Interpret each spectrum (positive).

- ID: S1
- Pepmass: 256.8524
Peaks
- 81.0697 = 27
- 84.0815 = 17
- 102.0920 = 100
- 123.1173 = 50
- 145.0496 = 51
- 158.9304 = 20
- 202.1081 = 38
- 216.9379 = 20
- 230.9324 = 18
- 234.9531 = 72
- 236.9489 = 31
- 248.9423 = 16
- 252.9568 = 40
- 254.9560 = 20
No confident formula. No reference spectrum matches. It comes off at 2.7 min.

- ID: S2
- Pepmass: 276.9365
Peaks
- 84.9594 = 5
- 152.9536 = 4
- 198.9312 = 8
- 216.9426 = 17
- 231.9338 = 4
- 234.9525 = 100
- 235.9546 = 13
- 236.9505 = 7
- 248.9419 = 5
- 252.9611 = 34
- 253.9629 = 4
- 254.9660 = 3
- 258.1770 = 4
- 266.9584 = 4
Reads as inorganic or metal-containing ion. Confidence 0.80. It comes off at 3.0 min.

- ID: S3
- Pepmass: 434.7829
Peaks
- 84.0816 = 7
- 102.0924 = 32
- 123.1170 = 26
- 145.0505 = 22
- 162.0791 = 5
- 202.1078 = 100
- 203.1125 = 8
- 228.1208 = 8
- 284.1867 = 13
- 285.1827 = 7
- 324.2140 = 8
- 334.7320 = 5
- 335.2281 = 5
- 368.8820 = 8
Fragments with one fitting formula: 123.1170 C9H15+, 84.0816 C5H10N+. No confident formula. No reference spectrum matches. It comes off at 2.9 min.

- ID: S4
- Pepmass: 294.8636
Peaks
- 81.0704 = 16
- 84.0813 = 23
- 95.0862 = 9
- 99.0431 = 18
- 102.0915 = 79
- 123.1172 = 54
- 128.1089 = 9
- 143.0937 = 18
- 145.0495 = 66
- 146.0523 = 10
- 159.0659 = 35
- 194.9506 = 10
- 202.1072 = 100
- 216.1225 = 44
Fragments with one fitting formula: 84.0813 C5H10N+, 81.0704 C6H9+. No confident formula. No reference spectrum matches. It comes off at 3.1 min.

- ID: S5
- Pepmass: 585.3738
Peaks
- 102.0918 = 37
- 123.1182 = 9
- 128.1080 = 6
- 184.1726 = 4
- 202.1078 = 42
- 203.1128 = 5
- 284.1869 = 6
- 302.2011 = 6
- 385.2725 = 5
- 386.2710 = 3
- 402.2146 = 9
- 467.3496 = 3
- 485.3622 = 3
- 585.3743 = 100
C30H53N2O9+; most likely C30H52N2O9 as [M+H]+. No structure assigned. Confidence 0.73. It comes off at 2.6 min.
Peak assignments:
  585.3743 = C30H53N2O9+ precursor
  485.3622 = C26H49N2O6+
  467.3496 = C26H47N2O5+
  402.2146 = C19H32NO8+
  385.2725 = C20H37N2O5+
  302.2011 = C18H26N2O2+•
  284.1869 = C15H26NO4+
  202.1078 = C9H16NO4+
  128.1080 = C7H14NO+
  102.0918 = C5H12NO+

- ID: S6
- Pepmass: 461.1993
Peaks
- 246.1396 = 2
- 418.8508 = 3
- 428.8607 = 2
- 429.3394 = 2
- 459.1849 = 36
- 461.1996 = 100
Candidate ion formulas, none certain: C19H34NaO11+ (score 0.26, explains 63%). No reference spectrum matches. It comes off at 3.1 min.

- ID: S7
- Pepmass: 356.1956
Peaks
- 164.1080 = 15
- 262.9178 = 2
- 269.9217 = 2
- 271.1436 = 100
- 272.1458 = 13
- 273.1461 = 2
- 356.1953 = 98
C18H27N3NaO3+; most likely C18H27N3O3 as [M+Na]+. No structure assigned. This ion alone may not settle the call. Confidence 0.82. It comes off at 3.1 min.
Peak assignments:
  356.1953 = C18H27N3NaO3+ precursor
  271.1436 = C14H20N2NaO2+ (C4H7NO lost)
  164.1080 = C10H14NO+

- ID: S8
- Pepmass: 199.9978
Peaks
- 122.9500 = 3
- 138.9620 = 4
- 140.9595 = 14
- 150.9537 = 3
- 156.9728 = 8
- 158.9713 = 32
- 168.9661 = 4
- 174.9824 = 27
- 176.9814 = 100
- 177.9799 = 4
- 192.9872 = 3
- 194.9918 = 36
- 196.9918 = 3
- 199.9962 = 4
Reads as inorganic or metal-containing ion. Confidence 0.80. It comes off at 2.7 min.

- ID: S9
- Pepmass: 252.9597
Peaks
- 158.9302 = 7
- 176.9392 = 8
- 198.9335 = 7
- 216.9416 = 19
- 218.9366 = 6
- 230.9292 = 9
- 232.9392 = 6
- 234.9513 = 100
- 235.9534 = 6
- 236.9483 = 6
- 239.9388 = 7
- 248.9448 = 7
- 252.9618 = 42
Reads as inorganic or metal-containing ion. Confidence 0.80. It comes off at 2.4 min.

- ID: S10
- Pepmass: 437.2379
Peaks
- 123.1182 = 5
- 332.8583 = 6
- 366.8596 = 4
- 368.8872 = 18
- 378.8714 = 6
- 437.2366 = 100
Ion formula probably C18H38NaO10+. This ion alone may not settle the call. It comes off at 3.0 min.

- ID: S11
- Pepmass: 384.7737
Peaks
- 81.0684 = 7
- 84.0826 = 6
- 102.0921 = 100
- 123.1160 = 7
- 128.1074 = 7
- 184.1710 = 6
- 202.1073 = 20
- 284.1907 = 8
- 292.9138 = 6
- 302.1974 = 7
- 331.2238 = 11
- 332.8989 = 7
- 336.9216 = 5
Fragments with one fitting formula: 128.1074 C7H14NO+, 102.0921 C5H12NO+. No confident formula. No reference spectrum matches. It comes off at 2.7 min.

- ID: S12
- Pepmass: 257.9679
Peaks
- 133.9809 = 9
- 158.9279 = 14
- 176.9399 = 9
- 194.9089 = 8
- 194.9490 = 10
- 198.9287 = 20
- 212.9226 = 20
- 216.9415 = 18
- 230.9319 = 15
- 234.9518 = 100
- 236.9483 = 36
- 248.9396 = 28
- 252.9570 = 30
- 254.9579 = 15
Reads as inorganic or metal-containing ion. Confidence 0.80. It comes off at 2.4 min.

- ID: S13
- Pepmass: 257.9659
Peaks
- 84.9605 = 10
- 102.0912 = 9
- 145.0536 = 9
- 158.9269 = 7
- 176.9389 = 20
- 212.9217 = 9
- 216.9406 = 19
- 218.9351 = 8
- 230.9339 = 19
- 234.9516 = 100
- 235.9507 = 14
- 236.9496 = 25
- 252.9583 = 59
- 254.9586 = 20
Reads as inorganic or metal-containing ion. Confidence 0.80. It comes off at 2.9 min.

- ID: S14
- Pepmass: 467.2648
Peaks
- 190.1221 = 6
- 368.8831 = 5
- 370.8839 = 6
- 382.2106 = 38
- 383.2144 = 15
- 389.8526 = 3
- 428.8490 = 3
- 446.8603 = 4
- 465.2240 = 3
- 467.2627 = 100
Ion formula probably C24H36N4NaO4+. Confidence 0.62. It comes off at 3.3 min.
Peak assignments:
  467.2627 = C24H36N4NaO4+ precursor
  382.2106 = C20H29N3NaO3+ (C4H7NO lost)
  190.1221 = C10H14N4+•
Ranked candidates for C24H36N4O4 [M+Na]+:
  CCCNC(=O)N(C)CC1Oc2ncc(C3=CCCC3)cc2C(=O)N(C(C)CO)CC1C: 0.10
  CC(C)NC(=O)N1CCC(CC(=O)O)C(CCN2CC3CC(C2)c2cccc(=O)n2C3)C1: 0.04
  CC(C)NC(=O)N(C)CC1Oc2ccc(NC(=O)C3CC3)cc2C(=O)N(C(C)C)CC1C (in silico): 0.03
  not listed: 0.83

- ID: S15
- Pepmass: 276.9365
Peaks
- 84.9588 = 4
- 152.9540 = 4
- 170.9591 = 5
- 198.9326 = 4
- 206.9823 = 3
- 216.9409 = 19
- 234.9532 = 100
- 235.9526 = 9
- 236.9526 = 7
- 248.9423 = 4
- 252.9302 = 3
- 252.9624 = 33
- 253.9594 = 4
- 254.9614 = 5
Reads as inorganic or metal-containing ion. Confidence 0.80. It comes off at 2.6 min.

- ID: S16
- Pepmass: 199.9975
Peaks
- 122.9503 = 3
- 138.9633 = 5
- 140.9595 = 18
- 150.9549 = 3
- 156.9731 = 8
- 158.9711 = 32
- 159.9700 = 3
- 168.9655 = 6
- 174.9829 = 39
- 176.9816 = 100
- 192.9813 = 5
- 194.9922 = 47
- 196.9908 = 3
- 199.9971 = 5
Reads as inorganic or metal-containing ion. Confidence 0.80. It comes off at 2.1 min.

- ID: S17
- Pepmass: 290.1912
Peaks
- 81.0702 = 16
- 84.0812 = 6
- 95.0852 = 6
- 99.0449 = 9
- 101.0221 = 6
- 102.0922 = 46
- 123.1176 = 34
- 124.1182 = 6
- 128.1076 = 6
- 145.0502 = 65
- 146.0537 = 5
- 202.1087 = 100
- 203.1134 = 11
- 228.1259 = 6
Fragments with one fitting formula: 128.1076 C7H14NO+, 123.1176 C9H15+, 102.0922 C5H12NO+, 99.0449 C5H7O2+, 95.0852 C7H11+, 84.0812 C5H10N+, 81.0702 C6H9+. No confident formula. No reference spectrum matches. It comes off at 2.9 min.

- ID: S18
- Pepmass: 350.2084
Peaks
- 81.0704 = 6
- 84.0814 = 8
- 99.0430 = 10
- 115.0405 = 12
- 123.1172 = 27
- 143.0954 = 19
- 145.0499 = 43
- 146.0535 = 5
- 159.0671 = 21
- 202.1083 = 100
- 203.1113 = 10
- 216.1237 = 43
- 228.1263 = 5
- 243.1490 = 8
C18H28N3O4+; most likely C18H27N3O4 as [M+H]+. No structure assigned. A better scan would help confirm this. Confidence 0.74. It comes off at 3.2 min.
Peak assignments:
  243.1490 = C15H19N2O+
  216.1237 = C10H18NO4+
  202.1083 = C9H16NO4+
  145.0499 = C6H9O4+
  123.1172 = C9H15+
  84.0814 = C5H10N+
  81.0704 = C6H9+
Ranked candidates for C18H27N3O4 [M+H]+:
  Leu-Ala-Phe, CC(C)CC(N)C(=O)NC(C)C(=O)NC(Cc1ccccc1)C(=O)O: 0.06
  Phe-Ala-Ile, CCC(C)C(NC(=O)C(C)NC(=O)C(N)Cc1ccccc1)C(=O)O: 0.06
  Phe-Ile-Ala, CCC(C)C(NC(=O)C(N)Cc1ccccc1)C(=O)NC(C)C(=O)O: 0.04
  Ala-Phe-Leu, CC(C)CC(NC(=O)C(Cc1ccccc1)NC(=O)C(C)N)C(=O)O: 0.04
  Phe-Leu-Ala, CC(C)CC(NC(=O)C(N)Cc1ccccc1)C(=O)NC(C)C(=O)O: 0.04
  not listed: 0.76

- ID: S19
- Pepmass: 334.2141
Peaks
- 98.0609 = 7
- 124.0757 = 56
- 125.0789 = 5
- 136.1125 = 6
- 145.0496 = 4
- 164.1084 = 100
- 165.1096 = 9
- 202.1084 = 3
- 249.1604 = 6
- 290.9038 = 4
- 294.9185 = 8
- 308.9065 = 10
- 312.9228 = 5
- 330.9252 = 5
C18H28N3O3+; most likely C18H27N3O3 as [M+H]+. No structure assigned. A better scan would help confirm this. Confidence 0.81. It comes off at 3.2 min.
Peak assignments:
  249.1604 = C14H21N2O2+ (C4H7NO lost)
  164.1084 = C10H14NO+
  136.1125 = C9H14N+
  124.0757 = C7H10NO+
  98.0609 = C5H8NO+

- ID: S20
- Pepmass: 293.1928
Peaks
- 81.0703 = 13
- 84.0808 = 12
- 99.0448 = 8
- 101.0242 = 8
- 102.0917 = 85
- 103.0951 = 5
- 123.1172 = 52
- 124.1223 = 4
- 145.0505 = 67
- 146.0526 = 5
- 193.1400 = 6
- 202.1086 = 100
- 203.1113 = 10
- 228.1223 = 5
Fragments with one fitting formula: 123.1172 C9H15+, 84.0808 C5H10N+, 81.0703 C6H9+. No confident formula. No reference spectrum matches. It comes off at 2.6 min.

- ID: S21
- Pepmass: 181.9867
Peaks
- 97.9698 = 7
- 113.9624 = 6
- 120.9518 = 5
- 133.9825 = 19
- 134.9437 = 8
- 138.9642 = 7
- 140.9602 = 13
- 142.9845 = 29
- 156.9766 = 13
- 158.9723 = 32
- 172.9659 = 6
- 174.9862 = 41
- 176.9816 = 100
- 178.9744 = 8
Reads as inorganic or metal-containing ion. Confidence 0.80. It comes off at 2.5 min.

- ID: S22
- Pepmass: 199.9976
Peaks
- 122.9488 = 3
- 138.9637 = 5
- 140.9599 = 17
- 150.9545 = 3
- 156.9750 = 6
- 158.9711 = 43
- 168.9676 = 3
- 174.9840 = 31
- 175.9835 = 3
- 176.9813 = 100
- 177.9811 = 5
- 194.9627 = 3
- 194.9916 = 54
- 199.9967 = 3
Reads as inorganic or metal-containing ion. Confidence 0.80. It comes off at 3.2 min.

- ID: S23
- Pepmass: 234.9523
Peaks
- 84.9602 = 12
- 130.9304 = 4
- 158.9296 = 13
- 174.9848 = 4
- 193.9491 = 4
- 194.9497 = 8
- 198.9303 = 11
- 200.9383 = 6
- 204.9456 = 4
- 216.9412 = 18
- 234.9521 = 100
Reads as inorganic or metal-containing ion. Confidence 0.80. It comes off at 2.3 min.

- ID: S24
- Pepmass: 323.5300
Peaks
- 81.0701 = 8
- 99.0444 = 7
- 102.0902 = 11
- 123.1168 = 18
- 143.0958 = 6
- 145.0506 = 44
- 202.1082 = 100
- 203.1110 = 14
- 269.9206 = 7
Fragments with one fitting formula: 123.1168 C9H15+, 99.0444 C5H7O2+, 81.0701 C6H9+. No confident formula. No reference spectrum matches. It comes off at 3.0 min.

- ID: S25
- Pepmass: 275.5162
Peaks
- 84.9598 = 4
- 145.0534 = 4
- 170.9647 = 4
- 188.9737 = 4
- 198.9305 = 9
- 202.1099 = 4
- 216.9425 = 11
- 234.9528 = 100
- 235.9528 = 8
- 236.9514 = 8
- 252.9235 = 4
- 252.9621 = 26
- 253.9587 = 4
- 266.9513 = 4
Reads as inorganic or metal-containing ion. Confidence 0.80. It comes off at 2.9 min.

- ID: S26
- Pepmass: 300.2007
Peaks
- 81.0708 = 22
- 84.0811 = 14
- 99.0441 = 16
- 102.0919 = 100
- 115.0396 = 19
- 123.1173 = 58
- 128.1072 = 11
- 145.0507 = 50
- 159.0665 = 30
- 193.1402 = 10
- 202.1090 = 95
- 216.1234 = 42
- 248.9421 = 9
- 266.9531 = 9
Reads as magnesium adduct ion (MgC12H31NO4Na+). Confidence 0.56. It comes off at 3.0 min.

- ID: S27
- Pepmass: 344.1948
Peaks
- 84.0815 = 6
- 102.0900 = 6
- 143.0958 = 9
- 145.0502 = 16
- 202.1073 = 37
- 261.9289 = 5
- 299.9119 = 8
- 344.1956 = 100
Ion formula probably C17H27N3NaO3+. This ion alone may not settle the call. It comes off at 2.9 min.

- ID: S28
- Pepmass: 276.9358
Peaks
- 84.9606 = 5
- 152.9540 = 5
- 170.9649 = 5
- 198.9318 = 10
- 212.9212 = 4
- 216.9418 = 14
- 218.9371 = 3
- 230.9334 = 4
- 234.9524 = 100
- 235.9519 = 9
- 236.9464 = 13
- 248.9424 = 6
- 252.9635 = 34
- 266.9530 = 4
Reads as inorganic or metal-containing ion. Confidence 0.80. It comes off at 1.9 min.

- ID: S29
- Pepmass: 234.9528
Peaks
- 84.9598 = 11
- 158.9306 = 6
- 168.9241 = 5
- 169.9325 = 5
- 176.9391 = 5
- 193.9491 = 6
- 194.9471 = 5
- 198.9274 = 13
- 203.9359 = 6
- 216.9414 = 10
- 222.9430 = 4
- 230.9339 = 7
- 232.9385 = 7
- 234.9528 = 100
Reads as inorganic or metal-containing ion. A better scan would help confirm this. Confidence 0.77. It comes off at 2.6 min.

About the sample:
Organism or sample type: Mus musculus
Mass spectrometer: impact
Preparation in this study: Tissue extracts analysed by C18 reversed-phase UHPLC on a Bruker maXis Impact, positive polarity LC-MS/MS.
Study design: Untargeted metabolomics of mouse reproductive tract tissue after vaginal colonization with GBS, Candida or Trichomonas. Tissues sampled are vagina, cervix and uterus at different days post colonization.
Sample: method: C18 RP-UHPLC positive maXis Impact; material: vagina; treatment: Trichomonas colonization
